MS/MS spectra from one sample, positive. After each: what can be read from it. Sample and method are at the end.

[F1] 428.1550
strong (>30%): 411.1674 411.1281 [C19H23O10+] 393.1557 393.1176 [C19H21O9+] 375.1446 375.1060 365.1233 [C18H21O8+] 357.1336 347.1496 347.1124 [C18H19O7+] 329.1387 329.1018 [C18H17O6+] 311.1281 301.1436 [C18H21O4+] 301.1074 [C17H17O5+] 283.1329 [C18H19O3+]
medium (5-30%): 365.1611 319.1178 [C17H19O6+] 315.1233 [C18H19O5+] 287.1277 [C17H19O4+] 273.1125 [C16H17O4+] 241.1224 [C16H17O2+]
C19H26NO10+; most likely C19H22O10 as [M+NH4]+. No structure assigned. tR 4.1 min.

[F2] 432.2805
strong (>30%): 133.0860 [C6H13O3+] 89.0598 [C4H9O2+]
medium (5-30%): 415.2541 [C18H39O10+] 177.1123 [C8H17O4+] 99.0442 [C5H7O2+] 87.0442 [C4H7O2+]
weak (<5%): 379.1391
[M+NH4]+ of C18H38O10, probably Nonaethylene glycol, OCCOCCOCCOCCOCCOCCOCCOCCOCCO. Class: Organooxygen compounds. tR 3.8 min.
Ranked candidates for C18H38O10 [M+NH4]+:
Nonaethylene glycol, OCCOCCOCCOCCOCCOCCOCCOCCOCCO (87%)
not listed (13%)

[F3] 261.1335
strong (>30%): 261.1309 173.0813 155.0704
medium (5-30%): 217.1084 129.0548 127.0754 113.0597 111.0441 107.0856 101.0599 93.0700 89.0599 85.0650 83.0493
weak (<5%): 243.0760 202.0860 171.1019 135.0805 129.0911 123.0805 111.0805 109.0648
Likely magnesium adduct ion: MgC12H19N3O2+. tR 4.0 min.

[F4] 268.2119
strong (>30%): 87.0442 [C4H7O2+]
medium (5-30%): 236.1493 223.1546 [C10H23O5+] 219.1230 133.0860 [C6H13O3+] 131.0704 [C6H11O3+] 89.0598 [C4H9O2+]
weak (<5%): 250.1446 250.1079 237.1335 175.0966
C12H30NO5+; most likely C12H26O5 as [M+NH4]+. No structure assigned. tR 3.7 min.

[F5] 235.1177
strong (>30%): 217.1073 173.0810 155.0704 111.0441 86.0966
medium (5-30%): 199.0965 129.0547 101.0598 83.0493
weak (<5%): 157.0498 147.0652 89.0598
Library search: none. No formula scored well. Neutral losses: H2O to 217.1073. Small ions: 173.0810 C8H13O4+, 129.0547 C6H9O3+, 101.0598 C5H9O2+, 86.0966 C5H12N+, 83.0493 C5H7O+. Often a marker: 86.0966 (leucine or isoleucine immonium); isomers are possible. tR 3.7 min.

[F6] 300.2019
strong (>30%): 87.0442 [C4H7O2+]
medium (5-30%): 237.1333 [C10H21O6+] 219.1227 [C10H19O5+] 131.0704 [C6H11O3+]
weak (<5%): 283.1167 268.1543 265.1069
Tentatively Hexaethylene glycol, OCCOCCOCCOCCOCCOCCO (C12H26O7, [M+NH4]+). tR 3.8 min.
Ranked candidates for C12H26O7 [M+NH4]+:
Hexaethylene glycol, OCCOCCOCCOCCOCCOCCO (60%)
not listed (40%)

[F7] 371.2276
strong (>30%): 133.0861 [C6H13O3+] 89.0599 [C4H9O2+]
medium (5-30%): 354.1227 336.1128 289.1081 177.1126 [C8H17O4+]
weak (<5%): 371.2281 [precursor] 354.1590 336.1492 335.1118 317.1024 308.1162 307.1193 261.1129 247.0960 243.1017 201.0908 173.0961 87.0443 [C4H7O2+]
Tentatively Octaethylene glycol, OCCOCCOCCOCCOCCOCCOCCOCCO (C16H34O9, [M+H]+). tR 3.7 min.
Ranked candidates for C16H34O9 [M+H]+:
Octaethylene glycol, OCCOCCOCCOCCOCCOCCOCCOCCO (65%)
not listed (35%)

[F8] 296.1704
strong (>30%): 103.0391 [C4H7O3+] 89.0599 [C4H9O2+] 87.0442 [C4H7O2+]
medium (5-30%): 279.1454 278.1395 278.1031 269.1598 [C11H25O7+] 261.1349 251.1496 [C11H23O6+] 191.0917 [C8H15O5+] 177.1124 [C8H17O4+] 175.0968 [C8H15O4+] 173.0812 163.0969 [C7H15O4+] 155.0705 [C8H11O3+] 147.0654 [C6H11O4+] 133.0860 [C6H13O3+] 131.0704 [C6H11O3+] 115.0755 [C6H11O2+] 103.0754 [C5H11O2+]
weak (<5%): 250.1072 236.1649
Tentatively 1,4,7,10,13,16-hexaoxacyclooctadecan-2-one, O=C1COCCOCCOCCOCCOCCO1 (C12H22O7, [M+NH4]+). tR 3.8 min.
Ranked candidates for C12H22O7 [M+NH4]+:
1,4,7,10,13,16-hexaoxacyclooctadecan-2-one, O=C1COCCOCCOCCOCCOCCO1 (64%)
not listed (36%)

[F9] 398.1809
strong (>30%): 381.1569 381.1182 380.1303 363.1453 363.1078 345.1340 [C19H21O6+] 345.0971 335.1505 335.1136 [C17H19O7+] 327.1234 [C19H19O5+] 317.1393 [C18H21O5+] 317.1024 [C17H17O6+] 299.1283 [C18H19O4+]
medium (5-30%): 398.1787 [precursor] 345.1706 289.1078 [C16H17O5+] 271.1333 [C17H19O3+] 271.0972 [C16H15O4+] 257.1172 [C16H17O3+] 243.1017 227.1074 159.0655 [C7H11O4+]
C19H28NO8+; most likely C19H24O8 as [M+NH4]+. No structure assigned. tR 3.9 min.

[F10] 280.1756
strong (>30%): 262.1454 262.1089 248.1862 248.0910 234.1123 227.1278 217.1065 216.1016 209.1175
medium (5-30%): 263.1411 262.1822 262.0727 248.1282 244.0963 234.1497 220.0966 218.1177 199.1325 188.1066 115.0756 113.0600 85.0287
Ion formula C12H26NO6+; adduct and structure open. A better scan would help confirm this. tR 3.5 min.

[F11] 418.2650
strong (>30%): 383.1375 365.1265 337.1316 201.1121 [C10H17O4+] 129.0547 [C6H9O3+] 111.0442 [C6H7O2+] 87.0442 [C4H7O2+]
medium (5-30%): 401.2189 365.1636 347.1156 319.1207 301.1100 291.1254 273.1146 183.1019 [C10H15O3+] 147.0658 [C6H11O4+] 133.0861 [C6H13O3+] 131.0704 [C6H11O3+] 113.0598 [C6H9O2+] 101.0598 [C5H9O2+] 99.0442 [C5H7O2+] 89.0598 [C4H9O2+]
C17H40NO10+; most likely C17H36O10 as [M+NH4]+. No structure assigned. A better scan would help confirm this. tR 3.8 min.

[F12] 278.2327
strong (>30%): 246.2066 [C13H28NO3+] 214.1803 [C12H24NO2+]
medium (5-30%): 260.1288 228.1960 [C13H26NO2+] 88.0758 [C4H10NO+]
Tentative composition C14H32NO4+. tR 4.0 min.

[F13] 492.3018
strong (>30%): 87.0442 [C4H7O2+]
medium (5-30%): 175.0968 [C8H15O4+] 133.0860 [C6H13O3+] 131.0704 [C6H11O3+] 113.0598 [C6H9O2+] 95.0493 [C6H7O+] 89.0598 [C4H9O2+]
weak (<5%): 177.1125 157.0863 [C8H13O3+] 139.0754 117.0910
[M+NH4]+ of C20H42O12; a weak lead is OCCOCCOCCOCCOCCOOCCOCCOCCOCCOCCO or something close to it. Class: Organooxygen compounds. tR 3.9 min.
Ranked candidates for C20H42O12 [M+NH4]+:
OCCOCCOCCOCCOCCOOCCOCCOCCOCCOCCO (20%)
not listed (80%)

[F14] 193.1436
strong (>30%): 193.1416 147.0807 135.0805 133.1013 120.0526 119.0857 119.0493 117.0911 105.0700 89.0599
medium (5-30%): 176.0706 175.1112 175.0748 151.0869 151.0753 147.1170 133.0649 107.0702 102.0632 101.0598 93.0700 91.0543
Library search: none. No formula scored well. Small ions: 117.0911 C6H13O2+, 107.0702 C4H11O3+, 89.0599 C4H9O2+. Often a marker: 89.0599 (polyethylene glycol unit); isomers are possible. tR 3.7 min.

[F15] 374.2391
strong (>30%): 87.0443 [C4H7O2+]
medium (5-30%): 374.2345 [precursor] 357.1180 339.1445 339.1075 321.1336 321.0969 311.1125 307.1756 [C14H27O7+] 303.1230 293.1022 275.1276 275.0918 247.0966 219.1229 175.0967 [C8H15O4+] 131.0704 [C6H11O3+] 113.0599 [C6H9O2+] 89.0599 [C4H9O2+]
weak (<5%): 303.0867 293.1383 265.1072
C15H36NO9+; most likely C15H32O9 as [M+NH4]+. No structure assigned. Class: Organooxygen compounds. A better scan would help confirm this. tR 3.6 min.
Ranked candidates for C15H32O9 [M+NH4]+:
OCCOCCOCCOCCOCCOCCOCC(O)CO (13%)
not listed (87%)

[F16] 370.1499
strong (>30%): 370.1507 [precursor] 353.1617 353.1242 [C17H21O8+] 352.1407 335.1497 335.1133 [C17H19O7+] 317.1388 317.1023 [C17H17O6+] 307.1185 [C16H19O6+] 289.1436 289.1075 [C16H17O5+] 271.1331
medium (5-30%): 334.1305 299.1283 271.0971 [C16H15O4+] 261.1127 [C15H17O4+] 245.1172 [C15H17O3+] 243.1018 [C15H15O3+] 229.1227 [C15H17O2+] 227.1071 [C15H15O2+] 215.1070 [C14H15O2+] 99.0442 [C5H7O2+]
C17H24NO8+; most likely C17H20O8 as [M+NH4]+. No structure assigned. tR 3.9 min.

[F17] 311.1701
strong (>30%): 294.1328 133.0860 [C6H13O3+] 117.0547 [C5H9O3+] 99.0805 [C6H11O+] 89.0598 [C4H9O2+]
medium (5-30%): 293.1474 293.1081 276.1240 266.1390 248.1283 247.0948 229.1223 219.1001 201.0913 195.1229 [C8H19O5+] 187.1118 177.1123 [C8H17O4+] 161.0962 [C11H13O+] 159.1172 [C12H15+] 159.0807 [C11H11O+] 87.0442 [C4H7O2+] 81.0701 [C6H9+]
[M+H]+ of C13H26O8; a weak lead is COC(=O)COCCOCCOCCOCCOCCO or something close to it. tR 3.9 min.
Ranked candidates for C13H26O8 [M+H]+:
COC(=O)COCCOCCOCCOCCOCCO (20%)
not listed (80%)

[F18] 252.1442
strong (>30%): 217.1073 [C10H17O5+] 173.0810 [C8H13O4+] 155.0704 [C8H11O3+]
medium (5-30%): 199.0965 [C10H15O4+] 147.0652 [C6H11O4+] 129.0547 [C6H9O3+] 111.0441 [C6H7O2+] 101.0598 [C5H9O2+] 83.0493 [C5H7O+]
weak (<5%): 234.1123 157.0497 [C7H9O4+] 107.0703 [C4H11O3+] 89.0598 [C4H9O2+]
Tentatively 6-[2-(2-hydroxyethoxy)ethoxy]-6-oxohexanoic acid, O=C(O)CCCCC(=O)OCCOCCO (C10H18O6, [M+NH4]+). tR 3.7 min.
Ranked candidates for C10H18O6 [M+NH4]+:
6-[2-(2-hydroxyethoxy)ethoxy]-6-oxohexanoic acid, O=C(O)CCCCC(=O)OCCOCCO (64%)
bis(2-hydroxyethyl) hexanedioate, O=C(CCCCC(=O)OCCO)OCCO (15%)
not listed (21%)

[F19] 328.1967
strong (>30%): 117.0547 [C5H9O3+]
medium (5-30%): 311.1721 293.1041 161.0812 [C7H13O4+] 133.0860 [C6H13O3+] 89.0598 [C4H9O2+]
weak (<5%): 311.1149 310.1309 293.1407 265.1088 177.1128 [C8H17O4+] 103.0391 87.0442
[M+NH4]+ of C13H26O8; a weak lead is COC(=O)COCCOCCOCCOCCOCCO or something close to it. tR 3.7 min.
Ranked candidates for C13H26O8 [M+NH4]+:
COC(=O)COCCOCCOCCOCCOCCO (24%)
not listed (76%)

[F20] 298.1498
strong (>30%): 117.0547 [C5H9O3+]
medium (5-30%): 223.1178 [C9H19O6+] 103.0754 [C5H11O2+] 103.0391 [C4H7O3+]
weak (<5%): 281.1232 235.1176 161.0810 [C7H13O4+] 87.0442 [C4H7O2+]
Tentatively COC(=O)COCCOCCOCCOCC(=O)O (C11H20O8, [M+NH4]+). Class: Carboxylic acids and derivatives. tR 3.6 min.
Ranked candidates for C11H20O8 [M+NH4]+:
COC(=O)COCCOCCOCCOCC(=O)O (57%)
not listed (43%)

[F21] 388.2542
strong (>30%): 133.0860 [C6H13O3+] 89.0598 [C4H9O2+]
medium (5-30%): 371.2280 [C16H35O9+] 353.1234 335.1124 177.1123 [C8H17O4+] 87.0443 [C4H7O2+]
weak (<5%): 327.2017 307.1178 289.1071 283.1755
[M+NH4]+ of C16H34O9, probably Octaethylene glycol, OCCOCCOCCOCCOCCOCCOCCOCCO. Class: Organooxygen compounds. tR 3.7 min.
Ranked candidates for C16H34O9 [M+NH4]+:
Octaethylene glycol, OCCOCCOCCOCCOCCOCCOCCOCCO (88%)
not listed (12%)

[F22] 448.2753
strong (>30%): 87.0442 [C4H7O2+]
medium (5-30%): 219.1226 [C10H19O5+] 133.0860 [C6H13O3+] 131.0704 [C6H11O3+] 113.0598 [C6H9O2+] 95.0492 [C6H7O+] 89.0598 [C4H9O2+]
weak (<5%): 395.2253 395.1343 175.0970 [C8H15O4+] 157.0862
Tentative composition C18H42NO11+. tR 3.7 min.

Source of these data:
Source given for the study: environmental samples
MS platform: Q Exactive
Study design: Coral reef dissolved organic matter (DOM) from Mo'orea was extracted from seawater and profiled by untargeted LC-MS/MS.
Setting: coral reef, Mo'orea
Method: Q Exactive LC-MS/MS, PPL extract
Material: seawater DOM (PPL extract)
Study: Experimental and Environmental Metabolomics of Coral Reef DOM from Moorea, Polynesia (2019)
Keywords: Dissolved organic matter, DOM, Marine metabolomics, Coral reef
